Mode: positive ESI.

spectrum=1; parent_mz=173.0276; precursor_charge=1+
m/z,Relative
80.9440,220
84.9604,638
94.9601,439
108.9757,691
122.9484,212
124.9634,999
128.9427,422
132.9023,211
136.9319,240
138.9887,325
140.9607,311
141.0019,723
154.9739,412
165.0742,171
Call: Likely inorganic or metal-containing ion. Estimated probability 0.80. RT 373 s.

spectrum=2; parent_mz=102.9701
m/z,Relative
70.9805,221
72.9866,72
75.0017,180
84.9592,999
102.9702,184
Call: Likely inorganic or metal-containing ion. Estimated probability 0.80. RT 407 s.

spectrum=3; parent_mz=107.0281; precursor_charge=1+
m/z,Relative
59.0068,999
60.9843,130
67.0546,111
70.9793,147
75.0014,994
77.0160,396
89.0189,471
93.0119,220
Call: Losses from the precursor: CH4O to 75.0014. RT 378 s.

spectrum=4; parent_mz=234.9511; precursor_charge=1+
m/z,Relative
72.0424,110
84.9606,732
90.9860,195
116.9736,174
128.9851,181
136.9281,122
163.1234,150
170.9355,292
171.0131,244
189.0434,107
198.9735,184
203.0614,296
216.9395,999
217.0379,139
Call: Losses from the precursor: H2O to 216.9395, HCl to 198.9735, CH2O2 + H2O to 170.9355. RT 385 s.

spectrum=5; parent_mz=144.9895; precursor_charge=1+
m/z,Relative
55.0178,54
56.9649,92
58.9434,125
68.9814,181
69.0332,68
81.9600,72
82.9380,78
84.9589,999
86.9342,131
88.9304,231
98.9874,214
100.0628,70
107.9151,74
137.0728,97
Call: Likely inorganic or metal-containing ion. Estimated probability 0.80. RT 387 s.

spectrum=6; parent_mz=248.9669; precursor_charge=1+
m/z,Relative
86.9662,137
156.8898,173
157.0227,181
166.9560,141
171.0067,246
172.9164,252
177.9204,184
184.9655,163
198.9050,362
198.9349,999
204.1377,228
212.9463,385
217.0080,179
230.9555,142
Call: Losses from the precursor: H2O to 230.9555, 2 H2O to 212.9463. RT 406 s.

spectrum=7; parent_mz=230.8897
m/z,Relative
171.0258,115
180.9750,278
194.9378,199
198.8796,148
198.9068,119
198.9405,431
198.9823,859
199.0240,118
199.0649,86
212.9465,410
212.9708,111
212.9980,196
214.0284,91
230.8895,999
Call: Likely inorganic or metal-containing ion. Estimated probability 0.80. RT 395 s.

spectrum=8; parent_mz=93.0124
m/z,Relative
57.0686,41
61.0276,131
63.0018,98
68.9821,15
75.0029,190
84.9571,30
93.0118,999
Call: Best ion formula, uncertain: CH5N2OS+. This scan alone may not settle the call. RT 406 s.

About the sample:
MS platform: 6545 Q-TOF LC/MS
Run type: blank
Title: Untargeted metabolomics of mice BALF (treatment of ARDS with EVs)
Tags: BALF, Mouse, ARDS, Lung inflammation, Extracellular vesicles
